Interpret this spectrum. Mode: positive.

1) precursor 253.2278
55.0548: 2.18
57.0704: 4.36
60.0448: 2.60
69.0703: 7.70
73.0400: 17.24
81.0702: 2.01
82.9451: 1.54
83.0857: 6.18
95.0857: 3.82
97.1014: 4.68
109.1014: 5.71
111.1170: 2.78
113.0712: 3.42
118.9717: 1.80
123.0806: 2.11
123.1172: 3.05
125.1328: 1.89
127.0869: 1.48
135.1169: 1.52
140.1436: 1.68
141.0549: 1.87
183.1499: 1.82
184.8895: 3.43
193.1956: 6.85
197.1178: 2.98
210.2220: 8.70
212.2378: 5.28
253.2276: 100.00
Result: Best ion formula, uncertain: C15H29N2O+. A better scan would help confirm this. Estimated probability 0.78. Observed at 6.1 min.
Assigned peaks: 253.2276 = C15H29N2O+ precursor; 210.2220 = C14H28N+ loss of HNCO; 193.1956 = C14H25+ loss of CH4N2O; 183.1499 = C10H19N2O+ loss of C5H10; 140.1436 = C9H18N+; 135.1169 = C10H15+; 127.0869 = C6H11N2O+; 125.1328 = C9H17+; 123.1172 = C9H15+; 123.0806 = C8H11O+; 113.0712 = C5H9N2O+; 111.1170 = C8H15+; 109.1014 = C8H13+; 97.1014 = C7H13+; 95.0857 = C7H11+; 83.0857 = C6H11+; 81.0702 = C6H9+; 73.0400 = C2H5N2O+; 69.0703 = C5H9+; 60.0448 = C2H6NO+; 57.0704 = C4H9+; 55.0548 = C4H7+

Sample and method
Organism: Rattus norvegicus
MS platform: Q Exactive
Sex: male
Time: baseline
Study: Nicotine Feeding Response Metabolomics
Keywords: nicotine, untargetted metabolomics
MassIVE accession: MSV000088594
